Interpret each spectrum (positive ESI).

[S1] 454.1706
    84.081, 120
    86.097, 113
    107.050, 148 = C7H7O+
    129.101, 337
    136.075, 236
    139.039, 999 = C7H7O3+
    149.060, 341 = C9H9O2+
    185.165, 173
    191.069, 216 = C11H11O3+
    226.119, 130 = C12H18O4+•
    275.091, 538 = C15H15O5+ (C6H13NO5 lost)
    276.094, 98
    313.152, 144 = C15H23NO6+•
    358.170, 115
-> Ion formula C21H28NO10+; adduct and structure open. A better scan would help confirm this. tR 4.3 min.

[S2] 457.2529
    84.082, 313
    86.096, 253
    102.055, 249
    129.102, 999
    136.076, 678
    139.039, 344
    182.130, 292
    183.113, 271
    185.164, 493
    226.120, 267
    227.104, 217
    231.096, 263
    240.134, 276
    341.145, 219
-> Low-mass fragments fit 139.039 C7H7O3+, 102.055 C4H8NO2+, 86.096 C5H12N+, 84.082 C5H10N+. Possible markers: 86.096 (leucine or isoleucine immonium), 84.082 (lysine or pipecolate immonium). No formula scored well. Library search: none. tR 4.4 min.

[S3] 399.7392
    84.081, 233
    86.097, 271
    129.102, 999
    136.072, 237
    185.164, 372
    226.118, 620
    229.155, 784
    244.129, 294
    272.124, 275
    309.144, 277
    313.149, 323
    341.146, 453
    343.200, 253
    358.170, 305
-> Low-mass fragments fit 86.097 C5H12N+, 84.081 C5H10N+. Possible markers: 86.097 (leucine or isoleucine immonium), 84.081 (lysine or pipecolate immonium). No formula scored well. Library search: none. tR 4.4 min.

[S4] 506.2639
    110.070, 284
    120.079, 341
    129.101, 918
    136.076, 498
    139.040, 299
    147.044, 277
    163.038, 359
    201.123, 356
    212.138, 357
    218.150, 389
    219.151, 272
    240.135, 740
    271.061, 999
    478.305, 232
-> Low-mass fragments fit 136.076 C8H10NO+. Possible markers: 136.076 (tyrosine immonium). No formula scored well. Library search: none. tR 4.4 min.

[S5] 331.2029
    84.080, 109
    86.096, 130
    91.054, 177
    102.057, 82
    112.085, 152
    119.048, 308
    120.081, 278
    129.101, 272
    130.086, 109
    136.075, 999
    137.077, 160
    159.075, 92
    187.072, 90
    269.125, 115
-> Low-mass fragments fit 91.054 C7H7+, 86.096 C5H12N+, 84.080 C5H10N+. Possible markers: 91.054 (benzyl or tropylium). No formula scored well. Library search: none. tR 4.4 min.

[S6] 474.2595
    123.043, 134 = C7H7O2+
    136.075, 46 = C8H10NO+
    139.039, 45 = C7H7O3+
    165.054, 139 = C9H9O3+
    166.057, 43
    215.139, 185 = C10H19N2O3+
    222.112, 999 = C12H16NO3+
    223.116, 176
    236.127, 137 = C13H18NO3+
    243.134, 55 = C11H19N2O4+
    293.186, 53 = C16H25N2O3+ (C9H11NO3 lost)
    456.245, 41
    474.259, 498 = precursor
-> [M+H]+ of C25H35N3O6; probably Di-dihydrocaffeoyl spermidine, O=C(CCc1ccc(O)c(O)c1)NCCCCNCCCNC(=O)CCc1ccc(O)c(O)c1 or a near isomer. Likely class: Phenols. tR 4.4 min.
Chance of each structure for C25H35N3O6 [M+H]+: Di-dihydrocaffeoyl spermidine, O=C(CCc1ccc(O)c(O)c1)NCCCCNCCCNC(=O)CCc1ccc(O)c(O)c1 (0.46); NCCCCN(CCCNC(=O)CCc1ccc(O)c(O)c1)C(=O)CCc1ccc(O)c(O)c1 (0.09); NCCCN(CCCCNC(=O)CCc1ccc(O)c(O)c1)C(=O)CCc1ccc(O)c(O)c1 (0.07); NCCCNCCCCN(C(=O)CCc1ccc(O)c(O)c1)C(=O)CCc1ccc(O)c(O)c1 (0.03); other (0.35)

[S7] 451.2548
    107.049, 146 = C7H7O+
    110.072, 59 = C5H8N3+
    120.079, 133
    129.101, 77
    136.075, 263 = C8H10NO+
    139.038, 999 = C7H7O3+
    149.059, 265 = C9H9O2+
    169.050, 47
    191.071, 127 = C14H9N+•
    219.148, 133 = C13H19N2O+
    235.143, 84 = C13H19N2O2+
    247.145, 63 = C14H19N2O2+
    257.083, 46
    275.091, 388 = C15H15O5+ (C7H20N4O lost)
-> Likely formula C22H34N4O6 ([M+H]+, ion C22H35N4O6+). Likely class: Polypeptides. A better scan would help confirm this. tR 4.4 min.
Chance of each structure for C22H34N4O6 [M+H]+: CC(C)C(NC(=O)C(N)Cc1ccccc1)C(=O)NC(C(=O)NC(CO)C(=O)O)C(C)C (in silico) (0.11); other (0.89)

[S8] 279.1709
    103.054, 136 = C8H7+ (C7H16N2O3 lost)
    120.081, 999
    121.085, 114
-> [M+H]+ of C15H22N2O3; a weak lead is 2-[[(2S)-2-amino-3-phenylpropanoyl]amino]hexanoic acid, CCCCC(NC(=O)C(N)Cc1ccccc1)C(=O)O or something close to it. Likely class: Carboxylic acids and derivatives. tR 4.4 min.

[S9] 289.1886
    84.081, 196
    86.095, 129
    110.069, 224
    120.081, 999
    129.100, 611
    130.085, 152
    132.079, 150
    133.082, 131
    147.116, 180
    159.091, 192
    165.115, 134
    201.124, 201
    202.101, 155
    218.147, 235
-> Low-mass fragments fit 159.091 C10H11N2+, 147.116 C11H15+, 84.081 C5H10N+. Possible markers: 159.091 (tryptophan immonium), 84.081 (lysine or pipecolate immonium). No formula scored well. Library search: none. tR 4.4 min.

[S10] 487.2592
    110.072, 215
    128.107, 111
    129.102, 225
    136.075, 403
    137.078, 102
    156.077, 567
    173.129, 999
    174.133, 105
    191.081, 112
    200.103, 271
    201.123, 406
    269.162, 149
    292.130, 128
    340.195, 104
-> No formula scored well. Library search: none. tR 4.4 min.

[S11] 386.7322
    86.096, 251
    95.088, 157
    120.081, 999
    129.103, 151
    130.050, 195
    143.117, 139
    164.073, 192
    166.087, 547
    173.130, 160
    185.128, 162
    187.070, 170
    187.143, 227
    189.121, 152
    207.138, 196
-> Low-mass fragments fit 130.050 C5H8NO3+, 86.096 C5H12N+. Possible markers: 86.096 (leucine or isoleucine immonium). No formula scored well. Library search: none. tR 4.4 min.

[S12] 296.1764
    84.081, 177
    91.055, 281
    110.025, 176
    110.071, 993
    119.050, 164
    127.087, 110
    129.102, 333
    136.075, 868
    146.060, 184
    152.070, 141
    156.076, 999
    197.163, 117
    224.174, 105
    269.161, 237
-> Low-mass fragments fit 91.055 C7H7+, 84.081 C5H10N+. Possible markers: 91.055 (benzyl or tropylium), 84.081 (lysine or pipecolate immonium). No formula scored well. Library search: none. tR 4.5 min.

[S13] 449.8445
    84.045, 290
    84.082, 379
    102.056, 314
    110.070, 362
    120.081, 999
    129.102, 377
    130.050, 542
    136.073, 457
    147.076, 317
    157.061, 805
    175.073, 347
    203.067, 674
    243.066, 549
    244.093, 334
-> Low-mass fragments fit 147.076 C5H11N2O3+, 130.050 C5H8NO3+, 84.045 C4H6NO+. Possible markers: 84.045 (glutamate or glutamine fragment). No formula scored well. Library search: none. tR 4.5 min.

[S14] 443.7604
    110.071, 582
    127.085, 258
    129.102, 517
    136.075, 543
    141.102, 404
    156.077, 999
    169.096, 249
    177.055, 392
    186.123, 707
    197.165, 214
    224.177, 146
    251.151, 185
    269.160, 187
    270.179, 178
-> Low-mass fragments fit 110.071 C5H8N3+. Possible markers: 110.071 (histidine immonium). No formula scored well. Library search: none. tR 4.5 min.

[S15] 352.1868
    86.097, 427 = C5H12N+
    110.071, 371 = C5H8N3+
    119.046, 238 = C3H7N2O3+
    120.080, 861
    129.101, 869
    136.075, 999 = C8H10NO+
    145.027, 263
    147.073, 346
    159.110, 457
    162.094, 216
    163.037, 955 = C7H5N3O2+•
    166.087, 501 = C9H12NO2+ (C8H14N2O3 lost)
    197.128, 226 = C10H17N2O2+ (C7H9NO3 lost)
    271.056, 233
-> Ion formula probably C17H26N3O5+. tR 4.5 min.
Chance of each structure for C17H25N3O5 [M+H]+: Tyr-Leu-Gly, CC(C)CC(NC(=O)C(N)Cc1ccc(O)cc1)C(=O)NCC(=O)O (0.05); Tyr-Ala-Val, CC(NC(=O)C(N)Cc1ccc(O)cc1)C(=O)NC(C(=O)O)C(C)C (0.03); Tyr-Ile-Gly, CCC(C)C(NC(=O)C(N)Cc1ccc(O)cc1)C(=O)NCC(=O)O (0.03); other (0.89)

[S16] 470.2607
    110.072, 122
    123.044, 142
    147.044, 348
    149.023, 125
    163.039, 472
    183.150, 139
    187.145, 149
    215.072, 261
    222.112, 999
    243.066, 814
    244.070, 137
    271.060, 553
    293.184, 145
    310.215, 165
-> No formula scored well. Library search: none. tR 4.5 min.

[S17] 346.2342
    86.096, 147 = C5H12N+
    101.072, 147 = C4H9N2O+
    110.070, 48
    124.113, 66 = C8H14N+
    126.130, 41
    142.123, 195 = C8H16NO+
    143.119, 113
    169.133, 57 = C9H17N2O+ (C7H15NO4 lost)
    187.144, 999 = C9H19N2O2+ (C7H13NO3 lost)
    188.146, 82
-> [M+H]+ of C16H31N3O5; a weak lead is Thr-Leu-Ile, CCC(C)C(NC(=O)C(CC(C)C)NC(=O)C(N)C(C)O)C(=O)O or something close to it. Likely class: Polypeptides. tR 4.5 min.
Chance of each structure for C16H31N3O5 [M+H]+: Thr-Ile-Leu, CCC(C)C(NC(=O)C(N)C(C)O)C(=O)NC(CC(C)C)C(=O)O (0.10); Thr-Ile-Ile, CCC(C)C(NC(=O)C(NC(=O)C(N)C(C)O)C(C)CC)C(=O)O (0.08); Thr-Leu-Ile, CCC(C)C(NC(=O)C(CC(C)C)NC(=O)C(N)C(C)O)C(=O)O (0.05); Thr-Leu-Leu, CC(C)CC(NC(=O)C(CC(C)C)NC(=O)C(N)C(C)O)C(=O)O (0.04); other (0.73)

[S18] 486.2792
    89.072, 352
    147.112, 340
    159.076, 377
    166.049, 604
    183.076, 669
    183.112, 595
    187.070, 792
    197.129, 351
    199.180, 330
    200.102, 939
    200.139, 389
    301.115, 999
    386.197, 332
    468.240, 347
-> Low-mass fragments fit 147.112 C6H15N2O2+, 89.072 C3H9N2O+. No formula scored well. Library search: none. tR 4.5 min.

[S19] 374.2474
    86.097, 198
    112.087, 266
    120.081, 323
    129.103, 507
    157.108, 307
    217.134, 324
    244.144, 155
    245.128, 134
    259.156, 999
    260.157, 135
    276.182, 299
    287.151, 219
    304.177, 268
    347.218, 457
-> Low-mass fragments fit 86.097 C5H12N+. Possible markers: 86.097 (leucine or isoleucine immonium). No formula scored well. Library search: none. tR 4.6 min.

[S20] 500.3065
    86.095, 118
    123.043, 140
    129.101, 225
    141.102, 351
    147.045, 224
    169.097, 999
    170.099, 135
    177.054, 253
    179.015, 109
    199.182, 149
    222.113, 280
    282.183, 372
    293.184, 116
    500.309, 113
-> No formula scored well. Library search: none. tR 4.6 min.

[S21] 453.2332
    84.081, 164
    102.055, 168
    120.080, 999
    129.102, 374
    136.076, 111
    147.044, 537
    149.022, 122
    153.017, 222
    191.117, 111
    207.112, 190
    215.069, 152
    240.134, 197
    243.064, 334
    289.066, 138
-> Low-mass fragments fit 102.055 C4H8NO2+, 84.081 C5H10N+. Possible markers: 84.081 (lysine or pipecolate immonium). No formula scored well. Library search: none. tR 4.6 min.

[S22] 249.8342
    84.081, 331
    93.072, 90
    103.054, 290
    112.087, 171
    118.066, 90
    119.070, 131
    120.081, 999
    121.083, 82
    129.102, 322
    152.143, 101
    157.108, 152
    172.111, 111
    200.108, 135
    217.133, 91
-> No formula scored well. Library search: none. tR 4.6 min.

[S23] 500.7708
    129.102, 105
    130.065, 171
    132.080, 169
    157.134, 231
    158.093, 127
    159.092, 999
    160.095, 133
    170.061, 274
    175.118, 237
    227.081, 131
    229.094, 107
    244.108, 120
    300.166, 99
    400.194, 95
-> Low-mass fragments fit 157.134 C8H17N2O+, 130.065 C9H8N+. Possible markers: 130.065 (indole methylene). No formula scored well. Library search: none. tR 4.6 min.

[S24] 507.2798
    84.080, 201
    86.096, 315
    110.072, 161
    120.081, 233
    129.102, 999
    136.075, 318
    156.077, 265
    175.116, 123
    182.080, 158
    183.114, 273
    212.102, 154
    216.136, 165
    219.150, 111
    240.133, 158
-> Low-mass fragments fit 86.096 C5H12N+, 84.080 C5H10N+. Possible markers: 86.096 (leucine or isoleucine immonium), 84.080 (lysine or pipecolate immonium). No formula scored well. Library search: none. tR 4.6 min.

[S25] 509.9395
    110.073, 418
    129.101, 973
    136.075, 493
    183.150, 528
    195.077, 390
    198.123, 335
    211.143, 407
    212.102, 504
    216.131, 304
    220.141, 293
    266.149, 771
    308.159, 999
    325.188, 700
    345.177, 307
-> No formula scored well. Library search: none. tR 4.7 min.

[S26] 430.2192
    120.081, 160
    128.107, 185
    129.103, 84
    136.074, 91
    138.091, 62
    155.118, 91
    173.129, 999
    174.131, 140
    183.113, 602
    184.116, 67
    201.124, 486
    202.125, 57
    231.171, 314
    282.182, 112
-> Tentative formulas, best first: C20H36N3O3S2+ (93% of fragment height). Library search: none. tR 4.7 min.

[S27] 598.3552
    129.102, 915
    130.105, 81
    169.097, 65 = C8H13N2O2+
    186.124, 999 = C8H16N3O2+
    187.126, 130
    197.129, 153 = C10H17N2O2+
    299.209, 78
    317.219, 68 = C14H29N4O4+
    410.241, 97
    495.327, 140 = C24H43N6O5+ (C3H5NO3 lost)
    505.312, 127 = C25H41N6O5+ (C2H7NO3 lost)
    523.323, 368 = C25H43N6O6+ (C2H5NO2 lost)
    524.324, 153
    598.354, 509 = precursor
-> Likely formula C27H47N7O8 ([M+H]+, ion C27H48N7O8+). Likely class: Polypeptides. tR 4.7 min.

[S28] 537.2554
    120.080, 157
    129.102, 999
    130.105, 118
    136.075, 325 = C8H10NO+
    231.112, 130 = C13H15N2O2+
    249.124, 252 = C13H17N2O3+
    261.146, 122 = C11H21N2O5+
    270.182, 227 = C13H24N3O3+
    275.138, 105 = C15H19N2O3+
    277.118, 90 = C14H17N2O4+
    292.166, 420 = C15H22N3O3+
    293.167, 100
    373.279, 124
    405.250, 178
-> Likely formula C25H36N4O9 ([M+H]+, ion C25H37N4O9+). tR 4.7 min.

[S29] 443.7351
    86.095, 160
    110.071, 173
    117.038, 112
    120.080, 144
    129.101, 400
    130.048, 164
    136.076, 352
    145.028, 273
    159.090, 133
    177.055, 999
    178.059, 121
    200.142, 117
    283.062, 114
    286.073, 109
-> No formula scored well. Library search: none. tR 4.7 min.

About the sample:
Sample origin: Solanum tuberosum
Instrument: maXis Impact
Study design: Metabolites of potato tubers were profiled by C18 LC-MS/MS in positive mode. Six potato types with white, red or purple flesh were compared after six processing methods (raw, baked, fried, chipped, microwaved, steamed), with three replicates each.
Flesh color: Red
Method: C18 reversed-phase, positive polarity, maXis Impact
Strain: All Red
Treatment: Steamed
Material: potato tuber
Study: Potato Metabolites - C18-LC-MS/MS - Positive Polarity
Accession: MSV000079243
